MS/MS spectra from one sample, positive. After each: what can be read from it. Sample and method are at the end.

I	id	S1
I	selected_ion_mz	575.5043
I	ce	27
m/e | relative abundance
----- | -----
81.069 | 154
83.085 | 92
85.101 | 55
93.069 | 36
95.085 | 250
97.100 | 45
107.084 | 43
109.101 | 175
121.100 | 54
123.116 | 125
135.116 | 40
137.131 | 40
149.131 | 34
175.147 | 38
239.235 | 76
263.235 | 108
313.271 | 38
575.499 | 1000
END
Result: Likely formula C37H68O5 ([M+H-H2O]+, ion C37H67O4+). Class: Glycerolipids. This scan alone may not settle the call. Confidence 0.89. RT = 15.0 min.
Peak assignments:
81.069 C6H9+
83.085 C6H11+
85.101 C6H13+
93.069 C7H9+
95.085 C7H11+
97.100 C7H13+
107.084 C8H11+
109.101 C8H13+
121.100 C9H13+
123.116 C9H15+
135.116 C10H15+
137.131 C10H17+
149.131 C11H17+
175.147 C13H19+
239.235 C16H31O+
263.235 C18H31O+
313.271 C19H37O3+
575.499 C37H67O4+ precursor

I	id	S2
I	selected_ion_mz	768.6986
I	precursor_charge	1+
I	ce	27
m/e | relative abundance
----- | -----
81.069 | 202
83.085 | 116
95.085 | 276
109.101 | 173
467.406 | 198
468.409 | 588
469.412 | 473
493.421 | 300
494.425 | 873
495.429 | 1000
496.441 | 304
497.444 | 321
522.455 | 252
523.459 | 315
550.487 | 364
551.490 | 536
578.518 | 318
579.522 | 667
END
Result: Best ion formula, uncertain: C47H92NO6+. What was isolated is the M+2 isotope of that ion. Confidence 0.80. RT = 14.3 min

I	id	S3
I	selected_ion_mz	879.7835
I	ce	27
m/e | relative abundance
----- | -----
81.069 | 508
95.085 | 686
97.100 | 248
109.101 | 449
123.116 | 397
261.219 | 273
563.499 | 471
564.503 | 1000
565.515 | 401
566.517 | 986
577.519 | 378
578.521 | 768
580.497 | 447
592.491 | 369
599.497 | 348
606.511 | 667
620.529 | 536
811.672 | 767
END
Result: Best ion formula, uncertain: C53H103N2O7+. Another ion of the same compound would help confirm this. Confidence 0.87. RT = 14.4 min.
Peak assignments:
81.069 C6H9+
95.085 C7H11+
97.100 C7H13+
109.101 C8H13+
123.116 C9H15+
261.219 C18H29O+
565.515 C36H69O4+
577.519 C37H69O4+
592.491 C36H66NO5+
599.497 C34H67N2O6+
606.511 C37H68NO5+

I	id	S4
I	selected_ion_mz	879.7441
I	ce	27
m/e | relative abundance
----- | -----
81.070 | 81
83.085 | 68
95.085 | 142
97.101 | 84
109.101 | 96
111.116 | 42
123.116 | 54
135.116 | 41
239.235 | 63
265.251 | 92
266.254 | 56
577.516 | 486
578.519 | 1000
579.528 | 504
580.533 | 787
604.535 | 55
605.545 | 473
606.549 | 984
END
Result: Small ions: 123.116 C9H15+, 109.101 C8H13+, 97.101 C7H13+, 95.085 C7H11+, 83.085 C6H11+, 81.070 C6H9+. Formula: undetermined. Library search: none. The spectrum may be mixed. RT = 15.3 min

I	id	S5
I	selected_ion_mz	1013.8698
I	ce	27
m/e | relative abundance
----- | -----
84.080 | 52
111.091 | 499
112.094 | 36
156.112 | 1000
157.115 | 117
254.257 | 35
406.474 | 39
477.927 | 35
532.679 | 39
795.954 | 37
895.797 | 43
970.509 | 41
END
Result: Small ions: 111.091 C6H11N2+, 84.080 C5H10N+. Formula: undetermined. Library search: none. RT = 14.9 min

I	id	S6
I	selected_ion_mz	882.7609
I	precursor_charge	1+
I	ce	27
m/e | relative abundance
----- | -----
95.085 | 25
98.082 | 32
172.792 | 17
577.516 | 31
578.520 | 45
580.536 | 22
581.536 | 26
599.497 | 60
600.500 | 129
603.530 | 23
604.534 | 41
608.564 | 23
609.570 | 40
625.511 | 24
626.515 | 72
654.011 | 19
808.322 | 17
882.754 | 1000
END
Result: Ion formula C55H102NaO6+; adduct and structure open. What was isolated is the M+1 isotope of that ion. RT = 16.2 min

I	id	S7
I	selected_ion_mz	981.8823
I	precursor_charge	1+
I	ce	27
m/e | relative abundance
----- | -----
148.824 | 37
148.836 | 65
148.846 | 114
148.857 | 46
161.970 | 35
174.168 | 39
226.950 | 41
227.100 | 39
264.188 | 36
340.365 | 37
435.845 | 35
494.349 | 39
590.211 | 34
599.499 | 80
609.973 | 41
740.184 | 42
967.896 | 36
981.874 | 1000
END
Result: Ion formula C62H118NaO6+; adduct and structure open. This scan alone may not settle the call. RT = 16.5 min

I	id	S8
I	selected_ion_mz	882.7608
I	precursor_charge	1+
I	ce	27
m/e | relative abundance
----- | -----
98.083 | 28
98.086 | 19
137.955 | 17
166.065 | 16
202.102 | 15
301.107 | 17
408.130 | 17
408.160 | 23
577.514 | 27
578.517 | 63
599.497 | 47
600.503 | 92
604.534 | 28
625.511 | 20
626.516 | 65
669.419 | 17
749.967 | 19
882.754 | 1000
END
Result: Best ion formula, uncertain: C55H102NaO6+. RT = 16.8 min

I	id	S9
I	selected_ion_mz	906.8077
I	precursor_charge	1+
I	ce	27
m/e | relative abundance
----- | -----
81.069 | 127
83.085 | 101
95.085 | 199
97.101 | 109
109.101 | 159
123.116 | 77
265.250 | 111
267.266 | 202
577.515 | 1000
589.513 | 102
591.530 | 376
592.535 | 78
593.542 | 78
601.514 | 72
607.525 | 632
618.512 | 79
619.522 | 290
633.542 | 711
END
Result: Best ion formula, uncertain: C56H106NO7+. RT = 14.1 min

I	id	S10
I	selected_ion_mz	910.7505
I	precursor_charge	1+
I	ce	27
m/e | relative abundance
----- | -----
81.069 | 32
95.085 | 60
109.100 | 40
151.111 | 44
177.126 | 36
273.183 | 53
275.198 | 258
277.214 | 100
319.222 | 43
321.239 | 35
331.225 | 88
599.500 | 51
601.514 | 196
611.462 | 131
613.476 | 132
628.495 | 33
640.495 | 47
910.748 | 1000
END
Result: Best ion formula, uncertain: C57H100NO7+. RT = 14.2 min.
Peak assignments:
81.069 C6H9+
95.085 C7H11+
109.100 C8H13+
151.111 C10H15O+
177.126 C12H17O+
273.183 C18H25O2+
275.198 C18H27O2+
277.214 C18H29O2+
319.222 C20H31O3+
321.239 C20H33O3+
331.225 C21H31O3+
599.500 C39H67O4+
601.514 C39H69O4+
611.462 C39H63O5+
613.476 C39H65O5+
910.748 C57H100NO7+ precursor

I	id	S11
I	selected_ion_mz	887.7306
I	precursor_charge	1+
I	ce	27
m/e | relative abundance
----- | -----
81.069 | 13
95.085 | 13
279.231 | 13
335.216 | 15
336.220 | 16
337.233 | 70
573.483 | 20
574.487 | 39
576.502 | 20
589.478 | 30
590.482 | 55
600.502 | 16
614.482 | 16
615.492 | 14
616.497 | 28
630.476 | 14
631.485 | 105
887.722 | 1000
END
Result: Best ion formula, uncertain: C53H100NaO8+. RT = 13.3 min.
Peak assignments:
81.069 C6H9+
95.085 C7H11+
279.231 C18H31O2+
335.216 C18H32NaO4+
615.492 C37H68NaO5+
631.485 C37H68NaO6+
887.722 C53H100NaO8+ precursor

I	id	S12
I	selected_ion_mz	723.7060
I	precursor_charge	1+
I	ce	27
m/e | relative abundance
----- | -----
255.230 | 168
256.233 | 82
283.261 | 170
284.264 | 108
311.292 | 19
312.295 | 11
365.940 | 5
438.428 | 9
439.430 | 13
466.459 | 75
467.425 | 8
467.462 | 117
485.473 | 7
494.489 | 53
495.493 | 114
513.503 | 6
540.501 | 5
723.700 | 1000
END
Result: Candidate ion formulas, none certain: C50H91O2+ (score 0.25, explains 58%). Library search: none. RT = 14.9 min

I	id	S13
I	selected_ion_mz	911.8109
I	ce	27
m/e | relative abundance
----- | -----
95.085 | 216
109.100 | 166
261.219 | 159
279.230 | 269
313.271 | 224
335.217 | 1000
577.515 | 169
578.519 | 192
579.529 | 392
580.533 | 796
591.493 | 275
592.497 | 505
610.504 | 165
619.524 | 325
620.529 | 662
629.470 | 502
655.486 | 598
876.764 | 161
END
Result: Small ions: 109.100 C8H13+, 95.085 C7H11+. Formula: undetermined. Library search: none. The spectrum may be mixed. RT = 13.6 min

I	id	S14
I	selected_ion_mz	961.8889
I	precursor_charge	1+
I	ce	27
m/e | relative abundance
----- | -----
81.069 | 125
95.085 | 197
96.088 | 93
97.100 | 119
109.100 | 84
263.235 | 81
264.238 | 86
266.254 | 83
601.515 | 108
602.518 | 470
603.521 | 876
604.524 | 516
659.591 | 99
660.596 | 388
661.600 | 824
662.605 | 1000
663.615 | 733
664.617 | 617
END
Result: Ion formula C61H118NO6+; adduct and structure open. Class: Glycerolipids. What was isolated is the M+1 isotope of that ion. Confidence 0.91. RT = 15.7 min

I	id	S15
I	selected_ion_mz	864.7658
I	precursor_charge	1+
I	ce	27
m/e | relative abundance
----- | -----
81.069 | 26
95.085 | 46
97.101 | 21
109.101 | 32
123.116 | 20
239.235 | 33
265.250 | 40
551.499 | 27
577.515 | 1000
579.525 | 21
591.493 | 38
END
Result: Best ion formula, uncertain: C53H102NO7+. RT = 14.6 min.
Peak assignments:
95.085 C7H11+
265.250 C18H33O+
577.515 C37H69O4+

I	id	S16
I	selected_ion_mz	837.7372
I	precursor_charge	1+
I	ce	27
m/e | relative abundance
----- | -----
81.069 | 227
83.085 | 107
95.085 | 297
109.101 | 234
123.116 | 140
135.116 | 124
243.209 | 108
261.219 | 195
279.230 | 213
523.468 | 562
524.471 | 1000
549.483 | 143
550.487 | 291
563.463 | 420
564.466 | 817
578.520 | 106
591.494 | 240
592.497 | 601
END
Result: Ion formula C51H98NO7+; adduct and structure open. Class: Glycerolipids. What was isolated is the M+1 isotope of that ion. Confidence 0.95. RT = 13.7 min

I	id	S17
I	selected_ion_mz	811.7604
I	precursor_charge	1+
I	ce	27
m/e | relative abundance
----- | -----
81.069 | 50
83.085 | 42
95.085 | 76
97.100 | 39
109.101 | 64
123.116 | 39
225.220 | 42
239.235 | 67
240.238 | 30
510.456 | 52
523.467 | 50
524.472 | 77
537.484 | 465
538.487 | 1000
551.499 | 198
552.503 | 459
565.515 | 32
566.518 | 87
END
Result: Best ion formula, uncertain: C50H100NO6+. What was isolated is the M+1 isotope of that ion. RT = 15.0 min

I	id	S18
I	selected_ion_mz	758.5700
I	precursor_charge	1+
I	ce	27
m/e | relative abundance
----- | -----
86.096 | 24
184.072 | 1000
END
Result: Likely formula C42H80NO8P ([M+H]+, ion C42H81NO8P+). Class: Glycerophospholipids. Confidence 0.90. RT = 17.9 min.
Peak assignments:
184.072 C5H15NO4P+

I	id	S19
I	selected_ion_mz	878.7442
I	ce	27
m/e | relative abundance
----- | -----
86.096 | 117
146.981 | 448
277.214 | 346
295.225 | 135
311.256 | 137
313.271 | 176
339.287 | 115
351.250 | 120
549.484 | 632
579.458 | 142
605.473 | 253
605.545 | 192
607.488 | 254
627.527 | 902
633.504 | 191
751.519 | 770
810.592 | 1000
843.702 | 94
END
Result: Small ions: 86.096 C5H12N+. Formula: undetermined. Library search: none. RT = 13.0 min

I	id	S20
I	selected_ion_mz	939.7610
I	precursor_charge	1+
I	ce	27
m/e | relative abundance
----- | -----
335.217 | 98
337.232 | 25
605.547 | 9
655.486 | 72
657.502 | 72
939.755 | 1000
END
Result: Best ion formula, uncertain: C57H104NaO8+. RT = 13.7 min.
Peak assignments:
337.232 C18H34NaO4+
655.486 C39H68NaO6+
939.755 C57H104NaO8+ precursor

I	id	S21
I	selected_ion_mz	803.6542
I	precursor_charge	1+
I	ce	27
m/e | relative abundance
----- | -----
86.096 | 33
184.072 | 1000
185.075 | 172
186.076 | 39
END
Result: Best ion formula, uncertain: C45H92N2O7P+. Confidence 0.72. RT = 12.9 min.
Peak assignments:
184.072 C5H15NO4P+

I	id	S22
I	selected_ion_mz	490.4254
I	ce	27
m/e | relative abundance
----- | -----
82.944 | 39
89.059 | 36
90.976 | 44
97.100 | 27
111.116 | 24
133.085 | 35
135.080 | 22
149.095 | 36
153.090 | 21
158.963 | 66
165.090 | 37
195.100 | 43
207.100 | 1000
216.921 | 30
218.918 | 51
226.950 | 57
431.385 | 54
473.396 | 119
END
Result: [M+NH4]+ of C31H52O3: alpha-TOCHOPHERYL ACETATE, CC(=O)Oc1c(C)c(C)c2c(c1C)CCC(C)(CCCC(C)CCCC(C)CCCC(C)C)O2, or an isomer much like it. Class: Prenol lipids. This scan alone may not settle the call. Confidence 0.93. RT = 17.0 min.
Candidates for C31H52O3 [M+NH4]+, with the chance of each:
alpha-TOCHOPHERYL ACETATE, CC(=O)Oc1c(C)c(C)c2c(c1C)CCC(C)(CCCC(C)CCCC(C)CCCC(C)C)O2: 28%
CCC(C)CCCC(C)CCCC(C)CCC1(C)CCc2c(C)c(OC(C)=O)c(C)c(C)c2O1: 11%
CC(=O)Oc1c(C)c(C)c2c(c1C)CCC(C)(CCCCC(C)CCCC(C)CCC(C)C)O2: 10%
CCCCCCCCCCCCCCCCC1(C)CCc2c(C)c(OC(C)=O)c(C)c(C)c2O1: 8%
not listed: 43%
Peak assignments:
195.100 C11H15O3+
207.100 C12H15O3+
431.385 C29H51O2+ (loss of C2H5NO)
473.396 C31H53O3+ (loss of NH3)

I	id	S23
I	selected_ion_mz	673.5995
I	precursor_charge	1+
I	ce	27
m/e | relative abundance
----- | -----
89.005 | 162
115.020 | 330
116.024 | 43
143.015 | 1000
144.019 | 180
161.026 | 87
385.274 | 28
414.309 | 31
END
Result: Best ion formula, uncertain: C40H82NO4S+. What was isolated is the M+1 isotope of that ion. Confidence 0.72. RT = 14.2 min

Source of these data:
Sample origin: Helicoverpa armigera
MS platform: Thermo Fusion Tribrid Orbitrap
Study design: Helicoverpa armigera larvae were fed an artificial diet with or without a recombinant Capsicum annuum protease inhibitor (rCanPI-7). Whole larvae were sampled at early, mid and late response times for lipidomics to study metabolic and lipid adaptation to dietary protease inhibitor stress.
Method: positive mode
Material: whole larvae
Treatment: artificial diet (control)
Time: late response (48 h)
Medium: artificial diet
Dataset: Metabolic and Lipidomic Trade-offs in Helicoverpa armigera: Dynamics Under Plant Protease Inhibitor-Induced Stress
